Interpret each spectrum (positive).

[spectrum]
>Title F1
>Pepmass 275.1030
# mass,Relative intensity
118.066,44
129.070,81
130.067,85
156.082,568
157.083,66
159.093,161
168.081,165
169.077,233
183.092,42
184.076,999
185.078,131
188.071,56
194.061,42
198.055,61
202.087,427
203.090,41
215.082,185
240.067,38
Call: Candidate ion formulas, none certain: C14H15N2O4+, score 0.82. If right, neutral C14H14N2O4, [M+H]+. Assuming C14H15N2O4+: assigned ions: 215.082 C12H11N2O2+, 202.087 C12H12NO2+, 198.055 C12H8NO2+, 194.061 C13H8NO+, 188.071 C11H10NO2+, 184.076 C12H10NO+, 183.092 C12H11N2+, 169.077 C11H9N2+, 168.081 C12H10N+, 159.093 C10H11N2+, 156.082 C11H10N+, 130.067 C9H8N+, 129.070 C10H9+, 118.066 C8H8N+. Precursor loses C2H4O2 to 215.082. It comes off at 1.7 min.

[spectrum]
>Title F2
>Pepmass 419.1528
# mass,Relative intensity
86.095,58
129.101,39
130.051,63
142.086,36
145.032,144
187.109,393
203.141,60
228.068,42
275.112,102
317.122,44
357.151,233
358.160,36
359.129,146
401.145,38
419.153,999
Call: Candidate ion formulas, none certain: C22H25ClFN2O3+, score 0.51; C20H21F2N4O4+, score 0.43. If right, neutral C22H24ClFN2O3, [M+H]+. Assuming C22H25ClFN2O3+: main product ions: 401.145 C22H23ClFN2O2+, 358.160 C21H25ClNO2+, 317.122 C18H19ClFN2+, 203.141 C9H19N2O3+, 187.109 C8H15N2O3+, 142.086 C7H12NO2+, 130.051 C5H8NO3+. Precursor loses C2H4O2 to 359.129. It comes off at 1.8 min.

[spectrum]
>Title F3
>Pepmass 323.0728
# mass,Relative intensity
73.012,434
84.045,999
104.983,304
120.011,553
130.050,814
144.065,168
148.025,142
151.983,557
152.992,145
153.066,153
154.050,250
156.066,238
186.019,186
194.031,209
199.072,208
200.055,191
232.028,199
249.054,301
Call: [M+H]+ of C11H18N2O5S2; best candidate, uncertain: gamma-glutamyl-S-allylmercaptocysteine, C=CCSSCC(NC(=O)CCC(N)C(=O)O)C(=O)O. Class: Carboxylic acids and derivatives. It comes off at 2.4 min.
Peak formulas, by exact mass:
- 73.012 C3H5S+
- 84.045 C4H6NO+
- 120.011 C3H6NO2S+
- 130.050 C5H8NO3+
- 144.065 C6H10NO3+
- 151.983 C3H6NO2S2+
- 153.066 C7H9N2O2+
- 154.050 C7H8NO3+
- 156.066 C7H10NO3+
- 194.031 C6H12NO2S2+
- 199.072 C8H11N2O4+
- 232.028 C8H10NO5S+ (C3H9NS lost)
- 249.054 C8H13N2O5S+ (C3H6S lost)
Ranked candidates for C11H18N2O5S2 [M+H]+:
- gamma-glutamyl-S-allylmercaptocysteine, C=CCSSCC(NC(=O)CCC(N)C(=O)O)C(=O)O, p=0.68
- not listed, p=0.32

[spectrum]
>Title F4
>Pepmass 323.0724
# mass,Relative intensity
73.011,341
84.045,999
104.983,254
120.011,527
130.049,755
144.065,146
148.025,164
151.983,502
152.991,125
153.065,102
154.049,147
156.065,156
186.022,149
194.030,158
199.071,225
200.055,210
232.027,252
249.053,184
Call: [M+H]+ of C11H18N2O5S2; best candidate, uncertain: gamma-glutamyl-S-allylmercaptocysteine, C=CCSSCC(NC(=O)CCC(N)C(=O)O)C(=O)O. Class: Carboxylic acids and derivatives. It comes off at 2.4 min.
Peak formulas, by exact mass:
- 73.011 C3H5S+
- 84.045 C4H6NO+
- 120.011 C3H6NO2S+
- 130.049 C5H8NO3+
- 144.065 C6H10NO3+
- 151.983 C3H6NO2S2+
- 153.065 C7H9N2O2+
- 154.049 C7H8NO3+
- 156.065 C7H10NO3+
- 186.022 C7H8NO3S+
- 194.030 C6H12NO2S2+
- 199.071 C8H11N2O4+
- 232.027 C8H10NO5S+ (C3H9NS lost)
- 249.053 C8H13N2O5S+ (C3H6S lost)
Ranked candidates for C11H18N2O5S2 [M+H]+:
- gamma-glutamyl-S-allylmercaptocysteine, C=CCSSCC(NC(=O)CCC(N)C(=O)O)C(=O)O, p=0.68
- not listed, p=0.32

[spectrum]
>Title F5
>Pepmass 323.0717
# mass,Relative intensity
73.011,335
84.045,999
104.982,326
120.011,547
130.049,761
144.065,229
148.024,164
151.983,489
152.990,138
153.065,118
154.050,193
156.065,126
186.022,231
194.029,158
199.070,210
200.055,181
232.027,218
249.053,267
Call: [M+H]+ of C11H18N2O5S2; best candidate, uncertain: gamma-glutamyl-S-allylmercaptocysteine, C=CCSSCC(NC(=O)CCC(N)C(=O)O)C(=O)O. Class: Carboxylic acids and derivatives. It comes off at 2.6 min.
Peak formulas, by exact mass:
- 73.011 C3H5S+
- 84.045 C4H6NO+
- 120.011 C3H6NO2S+
- 130.049 C5H8NO3+
- 144.065 C6H10NO3+
- 151.983 C3H6NO2S2+
- 154.050 C7H8NO3+
- 156.065 C7H10NO3+
- 186.022 C7H8NO3S+
- 194.029 C6H12NO2S2+
- 199.070 C8H11N2O4+
- 200.055 C8H10NO5+
- 232.027 C8H10NO5S+ (C3H9NS lost)
- 249.053 C8H13N2O5S+ (C3H6S lost)
Ranked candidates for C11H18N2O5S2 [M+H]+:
- gamma-glutamyl-S-allylmercaptocysteine, C=CCSSCC(NC(=O)CCC(N)C(=O)O)C(=O)O, p=0.68
- not listed, p=0.32

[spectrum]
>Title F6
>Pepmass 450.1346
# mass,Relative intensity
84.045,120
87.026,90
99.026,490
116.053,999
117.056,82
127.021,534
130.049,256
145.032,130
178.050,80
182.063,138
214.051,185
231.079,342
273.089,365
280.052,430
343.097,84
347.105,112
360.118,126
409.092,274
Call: Tentatively CC=CSCC(NC(=O)CCC(N)C(=O)O)C(=O)NC(CS(=O)C=CC)C(=O)O or a related isomer (C17H27N3O7S2, [M+H]+). It comes off at 2.6 min.
Peak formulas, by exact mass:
- 84.045 C4H6NO+
- 87.026 C4H7S+
- 99.026 C5H7S+
- 116.053 C5H10NS+
- 127.021 C6H7OS+
- 130.049 C5H8NO3+
- 145.032 C6H9O2S+
- 178.050 C9H8NO3+
- 182.063 C9H12NOS+
- 343.097 C14H19N2O6S+

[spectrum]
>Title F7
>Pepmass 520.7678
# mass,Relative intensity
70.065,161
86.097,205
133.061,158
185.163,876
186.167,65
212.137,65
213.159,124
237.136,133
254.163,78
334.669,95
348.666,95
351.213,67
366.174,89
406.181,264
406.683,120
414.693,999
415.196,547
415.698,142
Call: Small ions: 86.097 C5H12N+, 70.065 C4H8N+. Commonly read as 86.097 (leucine or isoleucine immonium), 70.065 (proline immonium), though other structures fit. It comes off at 2.7 min.

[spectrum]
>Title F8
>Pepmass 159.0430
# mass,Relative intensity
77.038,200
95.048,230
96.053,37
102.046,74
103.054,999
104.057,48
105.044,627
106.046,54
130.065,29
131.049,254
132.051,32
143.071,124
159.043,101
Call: Best ion formula, uncertain: C10H7O2+. It comes off at 2.7 min.
Peak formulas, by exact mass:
- 77.038 C6H5+ (C4H2O2 lost)
- 103.054 C8H7+ (C2O2 lost)
- 131.049 C9H7O+ (CO lost)
- 159.043 C10H7O2+ precursor

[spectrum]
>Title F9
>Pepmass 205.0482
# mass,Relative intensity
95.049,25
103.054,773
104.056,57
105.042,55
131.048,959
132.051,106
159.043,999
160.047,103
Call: Candidate ion formulas, none certain: C9H10NaO4+, score 0.22. Precursor loses CH2O2 to 159.043, C2H2O3 to 131.048. It comes off at 2.7 min.

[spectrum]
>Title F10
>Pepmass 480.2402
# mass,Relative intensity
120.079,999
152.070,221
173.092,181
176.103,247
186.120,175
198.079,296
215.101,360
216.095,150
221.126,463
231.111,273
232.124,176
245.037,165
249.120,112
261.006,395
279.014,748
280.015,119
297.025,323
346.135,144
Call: Unknown. It comes off at 2.8 min.

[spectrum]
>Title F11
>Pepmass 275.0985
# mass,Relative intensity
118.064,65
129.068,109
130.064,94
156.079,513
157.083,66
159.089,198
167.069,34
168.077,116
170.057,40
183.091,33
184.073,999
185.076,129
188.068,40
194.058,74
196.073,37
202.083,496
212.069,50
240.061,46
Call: Candidate ion formulas, none certain: C9H15N4O6+, score 0.55. If right, neutral C9H14N4O6, [M+H]+. Assuming C9H15N4O6+: fragments: 240.061 C9H10N3O5+, 202.083 C7H12N3O4+, 194.058 C8H8N3O3+, 184.073 C7H10N3O3+, 168.077 C7H10N3O2+, 118.064 C8H8N+. It comes off at 3.0 min.

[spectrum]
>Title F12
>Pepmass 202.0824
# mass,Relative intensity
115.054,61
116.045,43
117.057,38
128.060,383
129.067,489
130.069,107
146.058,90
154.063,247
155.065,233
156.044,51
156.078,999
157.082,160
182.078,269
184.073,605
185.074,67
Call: Precursor loses H2O to 184.073, CH2O2 to 156.078. It comes off at 3.0 min.

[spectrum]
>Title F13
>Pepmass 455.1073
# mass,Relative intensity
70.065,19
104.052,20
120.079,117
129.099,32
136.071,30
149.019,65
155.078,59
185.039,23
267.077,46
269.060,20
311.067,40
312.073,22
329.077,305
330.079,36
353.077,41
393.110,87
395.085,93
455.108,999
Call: Candidate ion formulas, none certain: C20H18F3N2O7+, score 0.14. Precursor loses C2H4O2 to 395.085. Small ions: 70.065 C4H8N+. It comes off at 3.1 min.

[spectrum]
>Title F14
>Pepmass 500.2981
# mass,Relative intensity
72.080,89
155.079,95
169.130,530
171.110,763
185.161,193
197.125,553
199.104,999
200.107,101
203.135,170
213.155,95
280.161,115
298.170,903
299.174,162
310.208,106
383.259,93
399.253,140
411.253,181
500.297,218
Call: Small ions: 72.080 C4H10N+. It comes off at 3.2 min.

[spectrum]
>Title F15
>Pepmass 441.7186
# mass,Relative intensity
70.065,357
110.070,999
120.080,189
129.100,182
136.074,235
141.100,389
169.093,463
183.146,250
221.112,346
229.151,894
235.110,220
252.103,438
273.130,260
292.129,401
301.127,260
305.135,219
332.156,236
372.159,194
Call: Small ions: 70.065 C4H8N+. Commonly read as 70.065 (proline immonium), though other structures fit. It comes off at 3.2 min.

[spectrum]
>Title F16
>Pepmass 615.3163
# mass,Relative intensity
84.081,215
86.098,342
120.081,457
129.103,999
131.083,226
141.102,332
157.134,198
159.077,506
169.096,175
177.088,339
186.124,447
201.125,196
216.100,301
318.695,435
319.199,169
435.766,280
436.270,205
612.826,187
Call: Small ions: 86.098 C5H12N+, 84.081 C5H10N+. Commonly read as 86.098 (leucine or isoleucine immonium), 84.081 (lysine or pipecolate immonium), though other structures fit. It comes off at 3.4 min.

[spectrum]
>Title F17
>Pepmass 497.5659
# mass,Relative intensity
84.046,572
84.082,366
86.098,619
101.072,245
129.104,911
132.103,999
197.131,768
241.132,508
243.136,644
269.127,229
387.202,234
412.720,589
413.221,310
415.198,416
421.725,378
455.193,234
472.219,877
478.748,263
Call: Small ions: 129.104 C6H13N2O+, 101.072 C4H9N2O+, 86.098 C5H12N+, 84.082 C5H10N+, 84.046 C4H6NO+. Commonly read as 86.098 (leucine or isoleucine immonium), 84.082 (lysine or pipecolate immonium), 84.046 (glutamate or glutamine fragment), though other structures fit. It comes off at 3.4 min.

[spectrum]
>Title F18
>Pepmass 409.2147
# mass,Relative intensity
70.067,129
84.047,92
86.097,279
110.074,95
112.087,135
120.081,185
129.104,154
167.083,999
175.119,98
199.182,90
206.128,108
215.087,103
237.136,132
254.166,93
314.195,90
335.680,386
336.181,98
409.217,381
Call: Small ions: 129.104 C6H13N2O+, 86.097 C5H12N+. Commonly read as 86.097 (leucine or isoleucine immonium), though other structures fit. It comes off at 3.5 min.

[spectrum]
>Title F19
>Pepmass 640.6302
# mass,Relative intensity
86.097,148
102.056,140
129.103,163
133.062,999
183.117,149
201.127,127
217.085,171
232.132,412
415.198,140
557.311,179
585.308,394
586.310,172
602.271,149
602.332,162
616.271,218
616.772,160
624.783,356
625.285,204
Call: Small ions: 129.103 C6H13N2O+, 102.056 C4H8NO2+, 86.097 C5H12N+. It comes off at 3.5 min.

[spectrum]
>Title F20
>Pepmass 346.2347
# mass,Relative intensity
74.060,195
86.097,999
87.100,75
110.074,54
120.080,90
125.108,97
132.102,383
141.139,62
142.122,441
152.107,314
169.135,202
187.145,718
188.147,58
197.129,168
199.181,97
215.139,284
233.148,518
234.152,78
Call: Tentatively Thr-Leu-Ile, CCC(C)C(NC(=O)C(CC(C)C)NC(=O)C(N)C(C)O)C(=O)O or a related isomer (C16H31N3O5, [M+H]+). Class: Polypeptides. It comes off at 3.6 min.
Peak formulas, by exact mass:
- 74.060 C3H8NO+
- 86.097 C5H12N+
- 120.080 C8H10N+
- 125.108 C7H13N2+
- 132.102 C6H14NO2+
- 141.139 C8H17N2+
- 142.122 C8H16NO+
- 152.107 C9H14NO+
- 169.135 C9H17N2O+
- 187.145 C9H19N2O2+
- 197.129 C10H17N2O2+
- 199.181 C11H23N2O+
- 215.139 C10H19N2O3+
- 233.148 C10H21N2O4+

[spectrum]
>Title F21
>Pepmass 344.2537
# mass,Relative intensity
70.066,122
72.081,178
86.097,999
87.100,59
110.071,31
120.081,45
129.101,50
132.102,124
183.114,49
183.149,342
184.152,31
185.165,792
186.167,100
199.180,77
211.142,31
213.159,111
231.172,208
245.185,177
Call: Tentatively Leu-Val-Ile, CCC(C)C(NC(=O)C(NC(=O)C(N)CC(C)C)C(C)C)C(=O)O or a related isomer (C17H33N3O4, [M+H]+). It comes off at 3.7 min.
Peak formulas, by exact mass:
- 70.066 C4H8N+
- 72.081 C4H10N+
- 86.097 C5H12N+
- 120.081 C8H10N+
- 132.102 C6H14NO2+
- 183.114 C9H15N2O2+
- 183.149 C10H19N2O+
- 185.165 C10H21N2O+
- 199.180 C11H23N2O+
- 213.159 C11H21N2O2+
- 231.172 C11H23N2O3+
- 245.185 C12H25N2O3+ (C5H9NO lost)

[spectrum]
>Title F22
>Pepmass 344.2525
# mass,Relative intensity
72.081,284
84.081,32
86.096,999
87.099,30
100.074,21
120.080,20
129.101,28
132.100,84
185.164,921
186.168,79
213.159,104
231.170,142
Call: Tentatively Val-Leu-Ile, CCC(C)C(NC(=O)C(CC(C)C)NC(=O)C(N)C(C)C)C(=O)O or a related isomer (C17H33N3O4, [M+H]+). Class: Polypeptides. It comes off at 3.8 min.
Peak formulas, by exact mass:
- 72.081 C4H10N+
- 86.096 C5H12N+
- 185.164 C10H21N2O+
- 213.159 C11H21N2O2+
- 231.170 C11H23N2O3+
Ranked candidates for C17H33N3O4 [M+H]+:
- Val-Ile-Ile, CCC(C)C(NC(=O)C(NC(=O)C(N)C(C)C)C(C)CC)C(=O)O, p=0.06
- Val-Ile-Leu, CCC(C)C(NC(=O)C(N)C(C)C)C(=O)NC(CC(C)C)C(=O)O, p=0.04
- Val-Leu-Ile, CCC(C)C(NC(=O)C(CC(C)C)NC(=O)C(N)C(C)C)C(=O)O, p=0.03
- not listed, p=0.87

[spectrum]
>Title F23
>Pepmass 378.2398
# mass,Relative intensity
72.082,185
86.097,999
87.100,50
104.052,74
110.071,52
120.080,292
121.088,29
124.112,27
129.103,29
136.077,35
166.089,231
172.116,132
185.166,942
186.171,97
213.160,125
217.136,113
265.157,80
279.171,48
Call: Tentatively Val-Ile-Phe, CCC(C)C(NC(=O)C(N)C(C)C)C(=O)NC(Cc1ccccc1)C(=O)O or a related isomer (C20H31N3O4, [M+H]+). Class: Polypeptides. It comes off at 3.9 min.
Peak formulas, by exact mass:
- 72.082 C4H10N+
- 86.097 C5H12N+
- 110.071 C5H8N3+
- 120.080 C8H10N+
- 185.166 C10H21N2O+
- 213.160 C11H21N2O2+
- 217.136 C13H17N2O+
- 265.157 C14H21N2O3+
- 279.171 C15H23N2O3+ (C5H9NO lost)
Ranked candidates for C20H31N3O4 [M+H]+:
- Val-Leu-Phe, CC(C)CC(NC(=O)C(N)C(C)C)C(=O)NC(Cc1ccccc1)C(=O)O, p=0.19
- Val-Ile-Phe, CCC(C)C(NC(=O)C(N)C(C)C)C(=O)NC(Cc1ccccc1)C(=O)O, p=0.08
- not listed, p=0.73

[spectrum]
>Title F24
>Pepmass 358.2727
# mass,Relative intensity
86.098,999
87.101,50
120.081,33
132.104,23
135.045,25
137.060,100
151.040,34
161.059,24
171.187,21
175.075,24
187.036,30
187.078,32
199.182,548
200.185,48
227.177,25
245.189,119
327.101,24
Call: Likely formula C18H35N3O4 ([M+H]+, ion C18H36N3O4+). It comes off at 4.0 min.
Peak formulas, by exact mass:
- 86.098 C5H12N+
- 137.060 C8H9O2+
- 199.182 C11H23N2O+
Ranked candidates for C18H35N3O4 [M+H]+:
- Leu-leu-leu, CC(C)CC(N)C(=O)NC(CC(C)C)C(=O)NC(CC(C)C)C(=O)O, p=0.15
- Ile-Ile-Ile, CCC(C)C(N)C(=O)NC(C(=O)NC(C(=O)O)C(C)CC)C(C)CC, p=0.04
- not listed, p=0.81

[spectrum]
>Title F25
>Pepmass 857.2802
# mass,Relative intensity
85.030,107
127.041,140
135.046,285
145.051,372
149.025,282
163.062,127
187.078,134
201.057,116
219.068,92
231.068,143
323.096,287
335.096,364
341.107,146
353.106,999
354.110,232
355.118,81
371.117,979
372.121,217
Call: Tentatively O=C(c1ccc2c(c1)OCO2)C1COC(c2ccc3c(c2)OCO3)C1COC1OC(CO)C(OC2OC(CO)C(OC3OC(CO)C(O)C(O)C3O)C(O)C2O)C(O)C1O or a related isomer (C38H48O22, [M+H]+). It comes off at 4.0 min.
Peak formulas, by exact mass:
- 85.030 C4H5O2+
- 127.041 C6H7O3+
- 135.046 C8H7O2+
- 145.051 C6H9O4+
- 149.025 C8H5O3+
- 201.057 C12H9O3+
- 219.068 C12H11O4+
- 323.096 C12H19O10+
- 335.096 C13H19O10+
- 341.107 C12H21O11+
- 353.106 C13H21O11+
- 355.118 C20H19O6+

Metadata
Source given for the study: food metagenome
Instrument: maXis
Food category: food_source_plant
Material: Hummus
Method: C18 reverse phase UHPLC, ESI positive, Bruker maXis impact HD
Setting: solid material, frozen
Extract: ethanol-water (19:1)
Dataset: GFOP - Food - Beverage - Data set 1
MassIVE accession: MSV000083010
